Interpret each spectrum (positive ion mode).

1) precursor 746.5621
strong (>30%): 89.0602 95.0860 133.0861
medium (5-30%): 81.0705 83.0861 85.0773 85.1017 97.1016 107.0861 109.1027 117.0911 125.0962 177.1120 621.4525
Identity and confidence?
Best ion formula, uncertain: C37H80NO13+. Estimated probability 0.58. tR 356 s.
Peaks:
  m/z 81.0705 C6H9+
  m/z 83.0861 C6H11+
  m/z 85.1017 C6H13+
  m/z 89.0602 C4H9O2+
  m/z 95.0860 C7H11+
  m/z 97.1016 C7H13+
  m/z 107.0861 C8H11+
  m/z 117.0911 C6H13O2+
  m/z 177.1120 C8H17O4+
Ranked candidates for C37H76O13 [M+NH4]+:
  CCCCCCCCCCCCCOCCOCCOCCOCCOCCOCCOCCOCCOCCOCCOCCOCCO (0.14)
  CC(C)CCCCCCCCCCOCCOCCOCCOCCOCCOCCOCCOCCOCCOCCOCCOCCO (0.04)
  none of these (0.82)

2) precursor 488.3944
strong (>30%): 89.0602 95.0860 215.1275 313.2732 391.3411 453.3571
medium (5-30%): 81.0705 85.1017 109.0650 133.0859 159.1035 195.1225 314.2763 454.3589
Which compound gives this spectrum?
Best ion formula, uncertain: C27H54NO6+. tR 357 s.
Peaks:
  m/z 81.0705 C6H9+
  m/z 85.1017 C6H13+
  m/z 95.0860 C7H11+
  m/z 109.0650 C7H9O+
  m/z 159.1035 C11H13N+•
  m/z 195.1225 C8H19O5+
  m/z 215.1275 C11H19O4+
  m/z 313.2732 C19H37O3+
  m/z 391.3411 C22H47O5+
  m/z 453.3571 C27H49O5+

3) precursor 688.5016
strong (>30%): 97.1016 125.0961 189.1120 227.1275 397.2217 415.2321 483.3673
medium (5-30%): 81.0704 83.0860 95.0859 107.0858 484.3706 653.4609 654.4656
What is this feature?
Best ion formula, uncertain: C37H70NO10+. tR 358 s.
Peaks:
  m/z 81.0704 C6H9+
  m/z 83.0860 C6H11+
  m/z 95.0859 C7H11+
  m/z 97.1016 C7H13+
  m/z 107.0858 C8H11+
  m/z 189.1120 C9H17O4+
  m/z 227.1275 C12H19O4+
  m/z 415.2321 C21H35O8+
  m/z 483.3673 C28H51O6+
  m/z 653.4609 C37H65O9+

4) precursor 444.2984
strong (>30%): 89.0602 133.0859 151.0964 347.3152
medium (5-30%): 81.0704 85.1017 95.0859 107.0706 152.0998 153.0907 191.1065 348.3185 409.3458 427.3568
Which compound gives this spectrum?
Likely 2-[2-(2-tetradecoxyethoxy)ethoxy]ethyl hydrogen sulfate, CCCCCCCCCCCCCCOCCOCCOCCOS(=O)(=O)O or a close isomer (C20H42O7S, [M+NH4]+). Estimated probability 0.71. tR 358 s.
Peaks:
  m/z 81.0704 C6H9+
  m/z 85.1017 C6H13+
  m/z 89.0602 C4H9O2+
  m/z 95.0859 C7H11+
  m/z 107.0706 C4H11O3+
  m/z 151.0964 C6H15O4+
  m/z 191.1065 C12H15O2+
  m/z 347.3152 C20H43O4+
Ranked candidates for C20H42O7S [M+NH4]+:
  2-[2-(2-tetradecoxyethoxy)ethoxy]ethyl hydrogen sulfate, CCCCCCCCCCCCCCOCCOCCOCCOS(=O)(=O)O (0.71)
  none of these (0.29)

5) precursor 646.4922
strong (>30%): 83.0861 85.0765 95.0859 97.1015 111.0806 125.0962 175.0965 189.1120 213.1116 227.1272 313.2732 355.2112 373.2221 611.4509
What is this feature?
Ion formula C35H68NO9+; adduct and structure open. This scan alone may not settle the call. Estimated probability 0.91. tR 358 s.
Peaks:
  m/z 83.0861 C6H11+
  m/z 95.0859 C7H11+
  m/z 97.1015 C7H13+
  m/z 111.0806 C7H11O+
  m/z 175.0965 C8H15O4+
  m/z 189.1120 C9H17O4+
  m/z 213.1116 C11H17O4+
  m/z 227.1272 C12H19O4+
  m/z 313.2732 C19H37O3+
  m/z 355.2112 C19H31O6+
  m/z 373.2221 C19H33O7+
  m/z 611.4509 C35H63O8+

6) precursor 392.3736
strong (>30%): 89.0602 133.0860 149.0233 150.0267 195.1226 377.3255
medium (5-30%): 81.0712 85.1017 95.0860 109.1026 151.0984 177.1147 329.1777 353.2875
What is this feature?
Best ion formula, uncertain: C22H50NO4+. tR 358 s.

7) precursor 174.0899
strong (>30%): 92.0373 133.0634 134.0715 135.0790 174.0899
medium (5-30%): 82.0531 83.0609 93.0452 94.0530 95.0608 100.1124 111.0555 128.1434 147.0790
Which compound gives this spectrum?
Fragments with one fitting formula: 95.0608 C5H7N2+. tR 358 s.

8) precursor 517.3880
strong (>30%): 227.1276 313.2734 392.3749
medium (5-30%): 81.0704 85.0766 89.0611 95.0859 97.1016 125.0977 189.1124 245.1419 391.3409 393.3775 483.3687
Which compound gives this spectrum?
Fragments with one fitting formula: 97.1016 C7H13+, 95.0859 C7H11+, 85.0766 C4H9N2+, 81.0704 C6H9+. tR 359 s.

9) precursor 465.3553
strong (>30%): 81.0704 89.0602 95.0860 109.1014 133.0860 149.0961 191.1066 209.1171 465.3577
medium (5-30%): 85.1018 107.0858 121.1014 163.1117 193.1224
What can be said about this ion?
Fragments with one fitting formula: 109.1014 C8H13+, 107.0858 C8H11+, 95.0860 C7H11+, 89.0602 C4H9O2+, 85.1018 C6H13+, 81.0704 C6H9+. tR 359 s.

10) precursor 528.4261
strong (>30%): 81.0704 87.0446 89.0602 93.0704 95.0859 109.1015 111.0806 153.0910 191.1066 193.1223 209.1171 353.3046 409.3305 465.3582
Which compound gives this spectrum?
Best ion formula, uncertain: C30H58NO6+. This spectrum alone may not be enough to confirm it. Estimated probability 0.54. tR 359 s.
Peaks:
  m/z 81.0704 C6H9+
  m/z 87.0446 C4H7O2+
  m/z 93.0704 C7H9+
  m/z 95.0859 C7H11+
  m/z 109.1015 C8H13+
  m/z 111.0806 C7H11O+
  m/z 191.1066 C12H15O2+
  m/z 193.1223 C12H17O2+
  m/z 209.1171 C12H17O3+
  m/z 353.3046 C22H41O3+
  m/z 409.3305 C25H45O4+
  m/z 465.3582 C28H49O5+

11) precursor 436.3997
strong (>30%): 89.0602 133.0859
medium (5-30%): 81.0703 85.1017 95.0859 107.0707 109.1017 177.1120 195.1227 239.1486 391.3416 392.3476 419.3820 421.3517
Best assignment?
C24H54NO5+; most likely C24H50O5 as [M+NH4]+. No structure assigned. Estimated probability 0.82. tR 360 s.
Peaks:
  m/z 81.0703 C6H9+
  m/z 85.1017 C6H13+
  m/z 95.0859 C7H11+
  m/z 107.0707 C4H11O3+
  m/z 109.1017 C8H13+
  m/z 195.1227 C8H19O5+
  m/z 391.3416 C22H47O5+
Ranked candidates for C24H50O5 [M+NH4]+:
  2-[2-[2-(2-hexadecoxyethoxy)ethoxy]ethoxy]ethanol, CCCCCCCCCCCCCCCCOCCOCCOCCOCCO (0.50)
  none of these (0.50)

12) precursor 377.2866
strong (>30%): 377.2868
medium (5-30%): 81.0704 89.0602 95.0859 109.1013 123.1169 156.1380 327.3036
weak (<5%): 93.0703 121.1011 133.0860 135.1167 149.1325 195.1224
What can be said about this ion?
Fragments with one fitting formula: 149.1325 C11H17+, 135.1167 C10H15+, 123.1169 C9H15+, 109.1013 C8H13+, 95.0859 C7H11+, 93.0703 C7H9+, 89.0602 C4H9O2+, 81.0704 C6H9+. tR 361 s.

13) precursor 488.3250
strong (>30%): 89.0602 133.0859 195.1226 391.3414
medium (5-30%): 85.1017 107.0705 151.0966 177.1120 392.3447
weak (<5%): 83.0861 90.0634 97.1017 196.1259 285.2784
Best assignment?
Likely CCCCCCCCCCCCCCOCCOCCOCCOCCOS(=O)(=O)O or a close isomer (C22H46O8S, [M+NH4]+). Estimated probability 0.74. tR 361 s.
Peaks:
  m/z 85.1017 C6H13+
  m/z 89.0602 C4H9O2+
  m/z 97.1017 C7H13+
  m/z 107.0705 C4H11O3+
  m/z 151.0966 C6H15O4+
  m/z 177.1120 C8H17O4+
  m/z 195.1226 C8H19O5+
  m/z 285.2784 C18H37O2+
  m/z 391.3414 C22H47O5+
Ranked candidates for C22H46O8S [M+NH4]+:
  CCCCCCCCCCCCCCOCCOCCOCCOCCOS(=O)(=O)O (0.74)
  none of these (0.26)

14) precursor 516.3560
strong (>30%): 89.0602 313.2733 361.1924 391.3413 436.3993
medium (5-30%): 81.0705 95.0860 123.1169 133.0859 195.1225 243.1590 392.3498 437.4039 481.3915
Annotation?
Best ion formula, uncertain: C24H54NO8S+. This spectrum alone may not be enough to confirm it. Estimated probability 0.62. tR 362 s.
Peaks:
  m/z 81.0705 C6H9+
  m/z 89.0602 C4H9O2+
  m/z 95.0860 C7H11+
  m/z 123.1169 C9H15+
  m/z 195.1225 C8H19O5+
  m/z 243.1590 C13H23O4+
  m/z 391.3413 C22H47O5+

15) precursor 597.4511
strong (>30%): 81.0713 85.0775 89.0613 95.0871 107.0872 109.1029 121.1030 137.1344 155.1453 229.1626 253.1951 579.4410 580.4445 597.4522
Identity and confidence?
Neutral losses: H2O to 579.4410. tR 362 s.

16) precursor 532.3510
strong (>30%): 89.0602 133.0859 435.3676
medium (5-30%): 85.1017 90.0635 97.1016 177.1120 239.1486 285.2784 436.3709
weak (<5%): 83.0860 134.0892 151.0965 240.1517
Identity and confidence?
[M+NH4]+ of C24H50O9S; a weak lead is CCCCCCCCCCCCCCOCCOCCOCCOCCOCCOS(=O)(=O)O or something close to it. Estimated probability 0.59. tR 363 s.
Peaks:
  m/z 83.0860 C6H11+
  m/z 85.1017 C6H13+
  m/z 89.0602 C4H9O2+
  m/z 97.1016 C7H13+
  m/z 151.0965 C6H15O4+
  m/z 177.1120 C8H17O4+
  m/z 239.1486 C10H23O6+
  m/z 285.2784 C18H37O2+
  m/z 435.3676 C24H51O6+
Ranked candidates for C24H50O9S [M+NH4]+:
  CCCCCCCCCCCCCCOCCOCCOCCOCCOCCOS(=O)(=O)O (0.59)
  none of these (0.41)

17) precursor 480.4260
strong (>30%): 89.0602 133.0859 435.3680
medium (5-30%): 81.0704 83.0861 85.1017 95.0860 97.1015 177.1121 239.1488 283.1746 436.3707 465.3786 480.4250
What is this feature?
[M+NH4]+ of C26H54O6; a weak lead is 2-[2-[2-[2-(2-hexadecoxyethoxy)ethoxy]ethoxy]ethoxy]ethanol, CCCCCCCCCCCCCCCCOCCOCCOCCOCCOCCO or something close to it. Estimated probability 0.56. tR 363 s.
Peaks:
  m/z 81.0704 C6H9+
  m/z 83.0861 C6H11+
  m/z 85.1017 C6H13+
  m/z 95.0860 C7H11+
  m/z 97.1015 C7H13+
  m/z 239.1488 C10H23O6+
  m/z 435.3680 C24H51O6+
  m/z 480.4250 C26H58NO6+ (precursor)
Ranked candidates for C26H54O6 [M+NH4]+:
  2-[2-[2-[2-(2-hexadecoxyethoxy)ethoxy]ethoxy]ethoxy]ethanol, CCCCCCCCCCCCCCCCOCCOCCOCCOCCOCCO (0.56)
  none of these (0.44)

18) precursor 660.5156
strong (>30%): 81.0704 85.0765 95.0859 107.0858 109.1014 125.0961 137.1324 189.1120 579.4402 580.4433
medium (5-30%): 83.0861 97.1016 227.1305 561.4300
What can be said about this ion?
Best ion formula, uncertain: C33H72NO11+. The selected precursor is its M+2 isotope peak. Estimated probability 0.53. tR 364 s.

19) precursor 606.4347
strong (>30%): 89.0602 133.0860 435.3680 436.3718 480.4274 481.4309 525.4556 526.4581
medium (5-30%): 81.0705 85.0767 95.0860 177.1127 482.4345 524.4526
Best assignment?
Best ion formula, uncertain: C30H65KNO8+. This ion alone may not settle the call. tR 364 s.

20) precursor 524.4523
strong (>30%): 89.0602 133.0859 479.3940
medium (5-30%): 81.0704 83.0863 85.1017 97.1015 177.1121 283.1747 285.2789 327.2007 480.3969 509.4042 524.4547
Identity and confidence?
C28H62NO7+; most likely C28H58O7 as [M+NH4]+. No structure assigned. Estimated probability 0.85. tR 364 s.
Peaks:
  m/z 81.0704 C6H9+
  m/z 83.0863 C6H11+
  m/z 85.1017 C6H13+
  m/z 97.1015 C7H13+
  m/z 283.1747 C12H27O7+
  m/z 285.2789 C18H37O2+
  m/z 479.3940 C26H55O7+
  m/z 524.4547 C28H62NO7+ (precursor)
Ranked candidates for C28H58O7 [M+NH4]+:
  CCCCCCCCCCCCCCCCOCCOCCOCCOCCOCCOCCO (0.50)
  none of these (0.50)

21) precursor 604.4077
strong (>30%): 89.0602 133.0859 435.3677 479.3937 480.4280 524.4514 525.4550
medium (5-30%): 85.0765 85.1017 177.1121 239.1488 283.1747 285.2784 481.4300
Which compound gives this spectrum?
Best ion formula, uncertain: C28H62NO10S+. This spectrum alone may not be enough to confirm it. tR 364 s.

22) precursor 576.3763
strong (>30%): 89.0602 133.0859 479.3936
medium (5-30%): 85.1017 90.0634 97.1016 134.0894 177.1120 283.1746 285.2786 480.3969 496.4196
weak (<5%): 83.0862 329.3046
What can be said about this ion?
[M+NH4]+ of C26H54O10S; a weak lead is CCCCCCCCCCCCCCOCCOCCOCCOCCOCCOCCOS(=O)(=O)O or something close to it. Likely class: Organic sulfuric acids and derivatives. Estimated probability 0.54. tR 364 s.
Peaks:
  m/z 85.1017 C6H13+
  m/z 89.0602 C4H9O2+
  m/z 97.1016 C7H13+
  m/z 177.1120 C8H17O4+
  m/z 283.1746 C12H27O7+
  m/z 285.2786 C18H37O2+
  m/z 479.3936 C26H55O7+
Ranked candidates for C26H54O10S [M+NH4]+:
  CCCCCCCCCCCCCCOCCOCCOCCOCCOCCOCCOS(=O)(=O)O (0.54)
  none of these (0.46)

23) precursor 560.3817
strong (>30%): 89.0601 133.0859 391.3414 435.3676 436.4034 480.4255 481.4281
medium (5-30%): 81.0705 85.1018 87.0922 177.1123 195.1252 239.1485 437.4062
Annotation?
Neutral losses: SO3 to 480.4255. Fragments with one fitting formula: 89.0601 C4H9O2+, 87.0922 C4H11N2+, 85.1018 C6H13+, 81.0705 C6H9+. tR 365 s.

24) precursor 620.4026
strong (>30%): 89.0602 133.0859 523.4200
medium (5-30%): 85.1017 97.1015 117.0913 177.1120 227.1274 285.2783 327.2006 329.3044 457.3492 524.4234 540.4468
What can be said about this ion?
Likely CCCCCCCCCCCCCCOCCOCCOCCOCCOCCOCCOCCOS(=O)(=O)O or a close isomer (C28H58O11S, [M+NH4]+). Likely class: Organic sulfuric acids and derivatives. Estimated probability 0.71. tR 365 s.
Peaks:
  m/z 85.1017 C6H13+
  m/z 89.0602 C4H9O2+
  m/z 97.1015 C7H13+
  m/z 117.0913 C6H13O2+
  m/z 177.1120 C8H17O4+
  m/z 227.1274 C12H19O4+
  m/z 285.2783 C18H37O2+
  m/z 329.3044 C20H41O3+
  m/z 523.4200 C28H59O8+
Ranked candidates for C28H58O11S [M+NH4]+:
  CCCCCCCCCCCCCCOCCOCCOCCOCCOCCOCCOCCOS(=O)(=O)O (0.71)
  none of these (0.29)

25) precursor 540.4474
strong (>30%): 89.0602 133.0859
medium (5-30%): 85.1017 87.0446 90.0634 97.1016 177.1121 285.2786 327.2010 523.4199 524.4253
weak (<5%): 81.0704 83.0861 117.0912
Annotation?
[M+NH4]+ of C28H58O8; a weak lead is CCCCCCCCCCCCCCOCCOCCOCCOCCOCCOCCOCCO or something close to it. Estimated probability 0.52. tR 365 s.
Peaks:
  m/z 81.0704 C6H9+
  m/z 83.0861 C6H11+
  m/z 85.1017 C6H13+
  m/z 87.0446 C4H7O2+
  m/z 97.1016 C7H13+
  m/z 117.0912 C6H13O2+
  m/z 285.2786 C18H37O2+
  m/z 327.2010 C14H31O8+
  m/z 523.4199 C28H59O8+
Ranked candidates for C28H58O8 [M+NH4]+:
  CCCCCCCCCCCCCCOCCOCCOCCOCCOCCOCCOCCO (0.52)
  none of these (0.48)

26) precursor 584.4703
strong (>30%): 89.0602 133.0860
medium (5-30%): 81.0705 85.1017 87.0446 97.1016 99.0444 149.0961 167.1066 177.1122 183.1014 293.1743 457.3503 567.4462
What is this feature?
C30H66NO9+; most likely C30H62O9 as [M+NH4]+. No structure assigned. This scan alone may not settle the call. Estimated probability 0.90. tR 365 s.
Peaks:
  m/z 81.0705 C6H9+
  m/z 85.1017 C6H13+
  m/z 87.0446 C4H7O2+
  m/z 89.0602 C4H9O2+
  m/z 97.1016 C7H13+
  m/z 99.0444 C5H7O2+
  m/z 167.1066 C10H15O2+
  m/z 177.1122 C8H17O4+
  m/z 183.1014 C10H15O3+
  m/z 293.1743 C17H25O4+
  m/z 567.4462 C30H63O9+
Ranked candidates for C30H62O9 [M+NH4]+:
  CCCCCCCCCCCCCCOCCOCCOCCOCCOCCOCCOCCOCCO (0.42)
  none of these (0.58)

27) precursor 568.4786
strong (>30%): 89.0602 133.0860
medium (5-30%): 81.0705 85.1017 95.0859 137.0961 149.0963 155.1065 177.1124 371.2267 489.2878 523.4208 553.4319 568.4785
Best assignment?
[M+NH4]+ of C30H62O8; a weak lead is CCCCCCCCCCCCCCCCOCCOCCOCCOCCOCCOCCOCCO or something close to it. Likely class: Organooxygen compounds. Estimated probability 0.52. tR 365 s.
Peaks:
  m/z 81.0705 C6H9+
  m/z 85.1017 C6H13+
  m/z 95.0859 C7H11+
  m/z 137.0961 C9H13O+
  m/z 155.1065 C9H15O2+
  m/z 523.4208 C28H59O8+
  m/z 568.4785 C30H66NO8+ (precursor)
Ranked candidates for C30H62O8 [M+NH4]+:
  CCCCCCCCCCCCCCCCOCCOCCOCCOCCOCCOCCOCCO (0.43)
  none of these (0.57)

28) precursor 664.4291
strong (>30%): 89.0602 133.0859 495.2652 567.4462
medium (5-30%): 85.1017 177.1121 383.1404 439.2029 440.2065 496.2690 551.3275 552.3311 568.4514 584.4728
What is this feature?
C30H66NO12S+; most likely C30H62O12S as [M+NH4]+. No structure assigned. Estimated probability 0.90. tR 366 s.
Peaks:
  m/z 85.1017 C6H13+
  m/z 89.0602 C4H9O2+
  m/z 177.1121 C8H17O4+
  m/z 551.3275 C27H51O9S+
  m/z 567.4462 C30H63O9+
Ranked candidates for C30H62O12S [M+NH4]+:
  CCCCCCCCCCCCCCOCCOCCOCCOCCOCCOCCOCCOCCOS(=O)(=O)O (0.50)
  none of these (0.50)

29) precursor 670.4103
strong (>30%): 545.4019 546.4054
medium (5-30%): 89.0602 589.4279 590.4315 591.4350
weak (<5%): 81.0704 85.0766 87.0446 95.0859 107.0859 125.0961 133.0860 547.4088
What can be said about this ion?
Fragments with one fitting formula: 89.0602 C4H9O2+. Tentative formulas, best first: C35H61NO9P+, score 0.11. tR 366 s.

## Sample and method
Source given for the study: drinking fountain
Mass spectrometer: Q Exactive
Preparation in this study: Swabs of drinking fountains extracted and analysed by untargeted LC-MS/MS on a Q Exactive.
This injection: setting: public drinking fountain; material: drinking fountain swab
Dataset: Wide MS Course Human Habitat Group 5
Tags: Metabolomics, Meta-metabolimcs
